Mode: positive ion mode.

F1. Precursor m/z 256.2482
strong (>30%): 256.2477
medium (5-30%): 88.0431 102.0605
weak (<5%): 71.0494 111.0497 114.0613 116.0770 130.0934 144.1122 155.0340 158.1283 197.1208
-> No confident match or formula. RT = 355 s

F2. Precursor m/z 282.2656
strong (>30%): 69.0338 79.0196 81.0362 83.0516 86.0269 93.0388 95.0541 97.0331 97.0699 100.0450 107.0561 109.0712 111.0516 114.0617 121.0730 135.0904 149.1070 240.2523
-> Low-mass fragments fit 69.0338 C4H5O+. RT = 358 s

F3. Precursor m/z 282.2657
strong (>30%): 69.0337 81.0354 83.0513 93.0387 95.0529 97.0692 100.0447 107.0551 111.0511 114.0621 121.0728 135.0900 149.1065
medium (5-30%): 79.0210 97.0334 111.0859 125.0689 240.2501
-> Low-mass fragments fit 69.0337 C4H5O+. RT = 362 s

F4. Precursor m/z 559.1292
strong (>30%): 559.1290 [precursor]
medium (5-30%): 171.0382 194.9823 195.0624 [C6H7N6O2+] 207.0145 223.0462 [C6H9ClN6Na+] 225.0247 [C10H10ClN2S+] 227.0180 263.1221 282.0332 285.0011 286.9916 301.0495 355.0580 357.0582 358.0607 [C20H14ClNNaO2+] 369.3239 373.0821
-> Best ion formula, uncertain: C26H25ClN6NaO3S+. This scan alone may not settle the call. RT = 374 s.
Ranked candidates for C26H25ClN6O3S [M+Na]+: N#CCCN(C1CCCC1)S(=O)(=O)c1ccc(Nc2ncc3c(n2)-c2ccc(Cl)cc2NC(=O)C3)cc1, p=0.08 | [C-]#[N+]CCN(C1CCCC1)S(=O)(=O)c1ccc(Nc2ncc3c(n2)-c2ccc(Cl)cc2NC(=O)C3)cc1, p=0.03 | none of these, p=0.89

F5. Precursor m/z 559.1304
strong (>30%): 559.1277 [precursor]
medium (5-30%): 133.0730 223.0409 [C6H12ClN4OS+] 224.0458 225.0436 226.0226 [C9H5N3NaO3+] 263.1232 299.0528 [C20H11OS+] 301.0539 357.0531 358.0548 360.1827 [C21H22N5O+]
-> Best ion formula, uncertain: C26H25ClN6NaO3S+. This scan alone may not settle the call. RT = 375 s.
Ranked candidates for C26H25ClN6O3S [M+Na]+: N#CCCN(C1CCCC1)S(=O)(=O)c1ccc(Nc2ncc3c(n2)-c2ccc(Cl)cc2NC(=O)C3)cc1, p=0.08 | [C-]#[N+]CCN(C1CCCC1)S(=O)(=O)c1ccc(Nc2ncc3c(n2)-c2ccc(Cl)cc2NC(=O)C3)cc1, p=0.03 | none of these, p=0.89

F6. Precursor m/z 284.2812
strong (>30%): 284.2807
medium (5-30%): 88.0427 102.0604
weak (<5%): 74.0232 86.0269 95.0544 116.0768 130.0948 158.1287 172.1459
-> Low-mass fragments fit 74.0232 C2H4NO2+. RT = 378 s

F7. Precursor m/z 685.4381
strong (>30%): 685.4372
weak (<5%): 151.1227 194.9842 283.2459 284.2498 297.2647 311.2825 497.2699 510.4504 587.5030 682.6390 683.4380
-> The ion is C42H63NaO4P+. Another ion of the same compound would help confirm this. RT = 420 s

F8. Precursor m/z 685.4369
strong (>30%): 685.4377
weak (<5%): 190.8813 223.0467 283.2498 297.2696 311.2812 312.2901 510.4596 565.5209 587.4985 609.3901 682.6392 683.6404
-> Best ion formula, uncertain: C37H67O7P2+. This scan alone may not settle the call. RT = 421 s

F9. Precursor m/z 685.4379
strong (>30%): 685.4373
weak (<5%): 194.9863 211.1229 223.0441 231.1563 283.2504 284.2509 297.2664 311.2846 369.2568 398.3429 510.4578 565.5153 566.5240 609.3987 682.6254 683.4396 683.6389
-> Best ion formula, uncertain: C37H67O7P2+. This scan alone may not settle the call. RT = 424 s

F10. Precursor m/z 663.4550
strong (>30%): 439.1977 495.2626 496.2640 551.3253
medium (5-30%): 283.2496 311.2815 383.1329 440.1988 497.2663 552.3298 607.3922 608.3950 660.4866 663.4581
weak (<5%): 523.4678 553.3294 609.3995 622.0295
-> The ion is C42H64O4P+. This scan alone may not settle the call. RT = 424 s

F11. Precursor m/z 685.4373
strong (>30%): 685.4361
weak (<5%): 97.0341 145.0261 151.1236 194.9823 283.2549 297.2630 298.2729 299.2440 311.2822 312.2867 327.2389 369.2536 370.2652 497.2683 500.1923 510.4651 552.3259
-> Best ion formula, uncertain: C37H67O7P2+. This scan alone may not settle the call. RT = 426 s

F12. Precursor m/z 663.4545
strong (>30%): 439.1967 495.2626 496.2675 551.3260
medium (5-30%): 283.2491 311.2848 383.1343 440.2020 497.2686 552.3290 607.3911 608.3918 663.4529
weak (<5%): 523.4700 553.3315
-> The ion is C42H64O4P+. This scan alone may not settle the call. RT = 432 s

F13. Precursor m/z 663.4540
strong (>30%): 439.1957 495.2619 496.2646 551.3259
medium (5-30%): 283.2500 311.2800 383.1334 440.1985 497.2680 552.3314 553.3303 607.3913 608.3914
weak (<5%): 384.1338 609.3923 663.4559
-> The ion is C42H64O4P+. This scan alone may not settle the call. RT = 434 s

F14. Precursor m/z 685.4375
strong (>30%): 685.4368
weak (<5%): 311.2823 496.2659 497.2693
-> Best ion formula, uncertain: C37H67O7P2+. This scan alone may not settle the call. RT = 435 s

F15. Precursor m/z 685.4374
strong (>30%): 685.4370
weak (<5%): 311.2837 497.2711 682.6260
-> Best ion formula, uncertain: C37H67O7P2+. This scan alone may not settle the call. RT = 437 s

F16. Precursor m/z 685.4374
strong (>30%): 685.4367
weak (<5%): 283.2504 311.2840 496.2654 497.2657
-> Best ion formula, uncertain: C37H67O7P2+. This scan alone may not settle the call. RT = 440 s

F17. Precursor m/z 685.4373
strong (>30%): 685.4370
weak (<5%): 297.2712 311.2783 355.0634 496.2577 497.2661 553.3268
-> The ion is C42H63NaO4P+. Another ion of the same compound would help confirm this. RT = 442 s

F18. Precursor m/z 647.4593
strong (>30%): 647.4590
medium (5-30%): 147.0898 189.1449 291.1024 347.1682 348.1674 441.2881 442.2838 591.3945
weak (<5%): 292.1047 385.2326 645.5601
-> The ion is C42H64O3P+. This scan alone may not settle the call. RT = 449 s

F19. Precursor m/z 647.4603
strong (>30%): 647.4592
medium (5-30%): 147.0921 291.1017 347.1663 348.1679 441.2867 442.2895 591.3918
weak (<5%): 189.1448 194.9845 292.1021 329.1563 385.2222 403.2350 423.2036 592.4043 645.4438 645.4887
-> The ion is C42H64O3P+. This scan alone may not settle the call. RT = 454 s

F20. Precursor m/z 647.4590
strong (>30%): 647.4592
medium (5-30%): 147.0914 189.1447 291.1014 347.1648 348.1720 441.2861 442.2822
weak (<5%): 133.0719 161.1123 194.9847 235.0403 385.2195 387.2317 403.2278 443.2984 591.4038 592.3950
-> The ion is C42H64O3P+. This scan alone may not settle the call. RT = 455 s

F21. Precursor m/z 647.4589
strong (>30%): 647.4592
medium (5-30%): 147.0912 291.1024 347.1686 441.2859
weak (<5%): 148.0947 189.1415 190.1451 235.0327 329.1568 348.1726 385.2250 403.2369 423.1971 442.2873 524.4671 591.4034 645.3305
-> The ion is C42H64O3P+. This scan alone may not settle the call. RT = 457 s

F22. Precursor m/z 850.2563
strong (>30%): 299.0475 355.0602 359.0181
medium (5-30%): 223.0451 [C7H11O8+] 225.0259 281.0356 [C5H13O13+] 284.9954 [C6H7NO12+•] 300.0470 341.0066 356.0612 357.0582 360.0182 361.0182 [C16H9O10+] 371.0939 372.0921 [C15H18NO10+] 373.0815 429.0821 [C21H17O10+] 445.1158
-> Best ion formula, uncertain: C42H44NO18+. Another ion of the same compound would help confirm this. RT = 459 s

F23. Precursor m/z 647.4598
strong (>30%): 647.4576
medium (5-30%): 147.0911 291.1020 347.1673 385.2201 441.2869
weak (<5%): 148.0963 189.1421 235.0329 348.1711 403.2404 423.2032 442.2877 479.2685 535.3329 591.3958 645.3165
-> The ion is C42H64O3P+. This scan alone may not settle the call. RT = 459 s

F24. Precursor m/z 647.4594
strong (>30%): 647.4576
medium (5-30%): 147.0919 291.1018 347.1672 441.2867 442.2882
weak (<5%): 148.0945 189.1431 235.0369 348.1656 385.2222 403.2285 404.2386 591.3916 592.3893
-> The ion is C42H64O3P+. This scan alone may not settle the call. RT = 460 s

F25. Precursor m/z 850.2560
strong (>30%): 299.0489 355.0601 359.0193
medium (5-30%): 223.0468 [C10H9NO5+•] 225.0245 [C6H9O9+] 281.0366 284.9962 [C6H7NO12+•] 300.0508 341.0080 356.0596 [C11H16O13+•] 357.0581 360.0214 361.0197 [C16H9O10+] 371.0933 372.0950 373.0845 429.0821 [C21H17O10+] 430.0826 [C13H20NO15+]
-> Best ion formula, uncertain: C42H44NO18+. Another ion of the same compound would help confirm this. RT = 460 s

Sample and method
Source: Staphylococcus sp.
Mass spectrometer: impact HD
Run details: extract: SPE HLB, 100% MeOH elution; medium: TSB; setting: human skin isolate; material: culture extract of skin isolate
Title: Human Skin Microbiome Isolates
Keywords: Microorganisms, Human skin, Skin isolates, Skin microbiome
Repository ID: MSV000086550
